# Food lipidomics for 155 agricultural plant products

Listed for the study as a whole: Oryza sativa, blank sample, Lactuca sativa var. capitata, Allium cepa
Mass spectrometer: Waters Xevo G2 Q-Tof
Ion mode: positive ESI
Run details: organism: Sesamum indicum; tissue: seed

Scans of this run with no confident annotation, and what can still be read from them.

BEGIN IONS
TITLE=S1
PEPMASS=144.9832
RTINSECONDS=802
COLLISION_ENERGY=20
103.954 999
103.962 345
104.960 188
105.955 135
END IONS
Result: Ion formula probably C5H2N2NaS+. This scan alone may not settle the call. Much of the strong signal is not assigned to this ion.

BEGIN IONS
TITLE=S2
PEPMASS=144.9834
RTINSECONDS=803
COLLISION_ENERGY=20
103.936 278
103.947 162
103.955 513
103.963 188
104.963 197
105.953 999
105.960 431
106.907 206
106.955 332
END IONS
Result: Reads as inorganic or metal-containing ion.

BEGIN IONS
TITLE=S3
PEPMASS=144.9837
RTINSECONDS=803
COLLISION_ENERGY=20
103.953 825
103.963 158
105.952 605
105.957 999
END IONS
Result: Ion formula probably C5H2N2NaS+. This scan alone may not settle the call. Much of the strong signal is not assigned to this ion.

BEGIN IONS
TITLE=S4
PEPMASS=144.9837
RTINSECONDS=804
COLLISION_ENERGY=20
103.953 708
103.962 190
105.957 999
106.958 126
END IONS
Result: Ion formula probably C5H2N2NaS+. This scan alone may not settle the call. Much of the strong signal is not assigned to this ion.

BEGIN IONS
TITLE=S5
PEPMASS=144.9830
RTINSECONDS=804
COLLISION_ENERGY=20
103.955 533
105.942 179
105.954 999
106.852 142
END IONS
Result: Ion formula probably C5H2N2NaS+. This scan alone may not settle the call. Much of the strong signal is not assigned to this ion.

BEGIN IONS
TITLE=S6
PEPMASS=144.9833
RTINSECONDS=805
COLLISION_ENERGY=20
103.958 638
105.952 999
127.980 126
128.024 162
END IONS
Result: Ion formula probably C5H2N2NaS+. This scan alone may not settle the call. Much of the strong signal is not assigned to this ion.

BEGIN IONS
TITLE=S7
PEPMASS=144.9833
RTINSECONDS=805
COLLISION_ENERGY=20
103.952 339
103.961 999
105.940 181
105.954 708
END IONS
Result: Ion formula probably C5H2N2NaS+. This scan alone may not settle the call. Much of the strong signal is not assigned to this ion.

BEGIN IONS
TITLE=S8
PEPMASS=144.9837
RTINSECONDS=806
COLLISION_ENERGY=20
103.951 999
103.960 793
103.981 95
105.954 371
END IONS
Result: Ion formula probably C5H2N2NaS+. This scan alone may not settle the call. Much of the strong signal is not assigned to this ion.
